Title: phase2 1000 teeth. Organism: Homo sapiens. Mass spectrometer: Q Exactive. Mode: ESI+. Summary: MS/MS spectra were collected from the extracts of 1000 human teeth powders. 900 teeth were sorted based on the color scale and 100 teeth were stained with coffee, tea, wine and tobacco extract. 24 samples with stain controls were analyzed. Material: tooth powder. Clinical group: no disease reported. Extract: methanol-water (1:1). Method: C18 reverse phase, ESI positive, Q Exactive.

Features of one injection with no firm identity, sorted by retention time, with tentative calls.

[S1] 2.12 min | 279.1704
86.097 (999, C5H12N+), 120.081 (665, C8H10N+), 149.024 (248, C8H5O3+), 166.086 (141, C9H12NO2+), 279.170 (81, precursor)
Interpretation: Tentatively H-Leu-Phe-OH, CC(C)CC(N)C(=O)NC(Cc1ccccc1)C(=O)O or a related isomer (C15H22N2O3, [M+H]+). Class: Carboxylic acids and derivatives.
Ranked candidates for C15H22N2O3 [M+H]+: H-Leu-Phe-OH, CC(C)CC(N)C(=O)NC(Cc1ccccc1)C(=O)O (52%) | H-Ile-Phe, CCC(C)C(N)C(=O)NC(Cc1ccccc1)C(=O)O (6%) | something else (42%)

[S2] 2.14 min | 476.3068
86.060 (97), 86.097 (234), 87.044 (60, C4H7O2+), 89.060 (999, C4H9O2+), 98.061 (40), 112.087 (122), 116.070 (45), 120.081 (192), 129.102 (142), 133.086 (765, C6H13O3+), 136.076 (152), 143.082 (142), 155.081 (57), 169.134 (264), 177.113 (199, C8H17O4+), 197.128 (101), 212.103 (46), 217.133 (45), 254.150 (123), 459.282 (138, C20H43O11+)
Interpretation: Best ion formula, uncertain: C20H46NO11+. This scan alone may not settle the call.

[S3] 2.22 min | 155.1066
81.070 (13, C6H9+), 83.049 (14, C5H7O+), 83.086 (21, C6H11+), 85.029 (55, C4H5O2+), 90.948 (15), 91.054 (46, C7H7+), 93.070 (68, C7H9+), 95.049 (84, C6H7O+), 95.085 (14, C7H11+), 96.057 (9), 97.065 (57, C6H9O+), 99.044 (13, C5H7O2+), 109.101 (29, C8H13+), 111.081 (20, C7H11O+), 112.052 (10), 113.060 (73, C6H9O2+), 113.071 (10), 113.964 (75), 123.044 (116), 127.075 (177, C7H11O2+), 131.974 (36), 137.096 (27, C9H13O+), 155.107 (999, precursor)
Interpretation: C9H15O2+; most likely C9H14O2 as [M+H]+. No structure assigned.
Ranked candidates for C9H14O2 [M+H]+: 4-Oxo-2-nonenal, CCCCCC(=O)C=CC=O (6%) | 5-pentyl-3H-furan-2-one, CCCCCC1=CCC(=O)O1 (6%) | 2-propan-2-ylcyclohexane-1,4-dione, CC(C)C1CC(=O)CCC1=O (3%) | something else (85%)

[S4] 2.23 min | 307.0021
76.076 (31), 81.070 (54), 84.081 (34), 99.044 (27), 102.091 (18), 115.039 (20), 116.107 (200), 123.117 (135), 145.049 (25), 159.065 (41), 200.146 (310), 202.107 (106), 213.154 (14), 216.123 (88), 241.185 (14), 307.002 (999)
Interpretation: Composition C10H9ClN4NaO2S+; not identified further. Another ion of the same compound would help confirm this.

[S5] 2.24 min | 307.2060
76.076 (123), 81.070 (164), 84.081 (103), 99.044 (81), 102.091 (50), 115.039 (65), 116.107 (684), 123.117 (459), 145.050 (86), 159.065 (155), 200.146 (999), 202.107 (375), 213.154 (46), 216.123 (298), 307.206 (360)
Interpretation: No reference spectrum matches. Formula: undetermined. By mass alone: 123.117 C9H15+, 116.107 C6H14NO+, 102.091 C5H12NO+, 99.044 C5H7O2+, 84.081 C5H10N+, 81.070 C6H9+, 76.076 C3H10NO+.

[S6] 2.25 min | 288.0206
92.049 (43, C6H6N+), 93.053 (48), 108.044 (385, C6H6NO+), 109.048 (395), 156.011 (819, C6H6NO2S+), 157.015 (999), 158.007 (106), 159.010 (137, C6H7O3S+), 288.020 (356, precursor)
Interpretation: Composition C10H11ClN3O3S+; not identified further.

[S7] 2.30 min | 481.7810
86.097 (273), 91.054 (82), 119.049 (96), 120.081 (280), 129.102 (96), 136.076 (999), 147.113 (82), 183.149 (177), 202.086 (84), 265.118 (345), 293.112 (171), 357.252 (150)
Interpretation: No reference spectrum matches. Formula: undetermined. By mass alone: 147.113 C6H15N2O2+, 136.076 C8H10NO+, 129.102 C6H13N2O+, 120.081 C8H10N+, 91.054 C7H7+, 86.097 C5H12N+. Commonly read as 136.076 (tyrosine immonium), 120.081 (phenylalanine immonium), 86.097 (leucine or isoleucine immonium), though other structures fit.

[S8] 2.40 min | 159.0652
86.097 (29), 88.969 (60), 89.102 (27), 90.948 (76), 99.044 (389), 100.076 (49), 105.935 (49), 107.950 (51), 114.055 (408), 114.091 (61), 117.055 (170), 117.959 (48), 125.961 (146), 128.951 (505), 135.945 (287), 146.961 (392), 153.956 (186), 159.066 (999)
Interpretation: Best ion formula, uncertain: C7H11O4+. This scan alone may not settle the call.

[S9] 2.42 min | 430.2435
81.070 (74, C6H9+), 84.081 (60, C5H10N+ tetrahydropyridinium (piperidine type)), 99.044 (57, C5H7O2+), 102.091 (77, C5H12NO+), 115.039 (108, C5H7O3+ (piece *C(=O)CCC(=O)OC)), 123.117 (239, C9H15+), 159.065 (264, C7H11O4+ (piece *CCOC(=O)CCC(=O)OC)), 176.092 (42, C7H14NO4+), 216.123 (999, C10H18NO4+), 242.139 (41, C12H20NO4+), 430.243 (337, precursor)
Interpretation: Likely COC(=O)CCC(=O)OCCN1C(C)(C)CC(OC(=O)CCC(=O)OC)CC1(C)C (C21H35NO8, [M+H]+). Class: Carboxylic acids and derivatives.
Ranked candidates for C21H35NO8 [M+H]+: COC(=O)CCC(=O)OCCN1C(C)(C)CC(OC(=O)CCC(=O)OC)CC1(C)C (78%) | something else (22%)

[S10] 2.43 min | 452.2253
84.081 (511, C5H10N+), 123.117 (181, C9H15+), 166.159 (319, C11H20N+), 298.201 (999, C16H28NO4+), 452.226 (286, precursor)
Interpretation: [M+Na]+ of C21H35NO8; best candidate, uncertain: COC(=O)CCC(=O)OCCN1C(C)(C)CC(OC(=O)CCC(=O)OC)CC1(C)C.
Ranked candidates for C21H35NO8 [M+Na]+: COC(=O)CCC(=O)OCCN1C(C)(C)CC(OC(=O)CCC(=O)OC)CC1(C)C (52%) | something else (48%)

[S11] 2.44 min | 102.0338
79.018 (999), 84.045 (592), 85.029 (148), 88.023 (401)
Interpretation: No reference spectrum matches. Formula: undetermined.

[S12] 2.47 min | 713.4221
81.070 (99, C6H9+), 84.081 (306, C5H10N+), 99.044 (57, C5H7O2+), 102.091 (81, C5H12NO+), 115.039 (92, C5H7O3+), 123.117 (296, C9H15+), 159.065 (262, C7H11O4+), 166.159 (92, C11H20N+), 202.107 (75, C9H16NO4+), 216.123 (999, C10H18NO4+), 242.139 (57, C12H20NO4+), 285.181 (101, C14H25N2O4+), 298.201 (404, C16H28NO4+), 499.301 (134, C25H43N2O8+), 713.422 (378, precursor)
Interpretation: Best ion formula, uncertain: C36H61N2O12+.

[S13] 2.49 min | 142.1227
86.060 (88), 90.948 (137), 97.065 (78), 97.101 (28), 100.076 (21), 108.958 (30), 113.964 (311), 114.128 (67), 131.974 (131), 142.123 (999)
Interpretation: Best ion formula, uncertain: C8H16NO+.

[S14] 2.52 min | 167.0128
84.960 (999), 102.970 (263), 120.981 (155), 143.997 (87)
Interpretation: Reads as inorganic or metal-containing ion.

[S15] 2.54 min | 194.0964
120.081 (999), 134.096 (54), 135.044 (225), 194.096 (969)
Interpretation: Composition C14H12N+; not identified further.

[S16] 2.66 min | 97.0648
79.054 (152, C6H7+), 80.013 (18), 95.049 (7), 97.065 (999, precursor)
Interpretation: C6H9O+; most likely C6H8O as [M+H]+. No structure assigned.
Ranked candidates for C6H8O [M+H]+: 2-cyclohexen-1-one, O=C1C=CCCC1 (30%) | 3-methyl-2-cyclopenten-1-one, CC1=CC(=O)CC1 (18%) | 1-(cyclobuten-1-yl)ethanone, CC(=O)C1=CCC1 (3%) | something else (49%)

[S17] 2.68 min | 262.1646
90.977 (84), 123.117 (77, C9H15+), 125.060 (521, C7H9O2+), 135.044 (108, C8H7O2+), 140.143 (42), 153.055 (165), 157.086 (297, C8H13O3+), 167.071 (68, C9H11O3+), 181.049 (123), 185.081 (999, C9H13O4+), 231.086 (205), 245.102 (340)
Interpretation: Best ion formula, uncertain: C12H24NO5+.

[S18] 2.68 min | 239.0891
83.086 (20, C6H11+), 95.085 (38, C7H11+), 105.070 (36, C8H9+), 105.128 (20), 107.085 (25, C8H11+), 109.065 (116, C7H9O+), 121.101 (31, C9H13+), 123.080 (50, C8H11O+), 133.065 (107, C9H9O+), 146.057 (23), 151.076 (23, C9H11O2+), 161.059 (43), 176.988 (21), 179.070 (85, C10H11O3+), 225.763 (20), 239.089 (999, precursor)
Interpretation: Best ion formula, uncertain: C10H16NaO5+. Another ion of the same compound would help confirm this.

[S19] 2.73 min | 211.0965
80.948 (54), 86.096 (48), 98.060 (40), 105.034 (490, C7H5O+ benzoyl), 149.060 (999, C9H9O2+ (piece *CCOC(=O)c1ccccc1))
Interpretation: Likely 2-(2-Hydroxyethoxy)ethyl benzoate, O=C(OCCOCCO)c1ccccc1 (C11H14O4, [M+H]+). Class: Benzene and substituted derivatives.
Ranked candidates for C11H14O4 [M+H]+: 2-(2-Hydroxyethoxy)ethyl benzoate, O=C(OCCOCCO)c1ccccc1 (81%) | something else (19%)
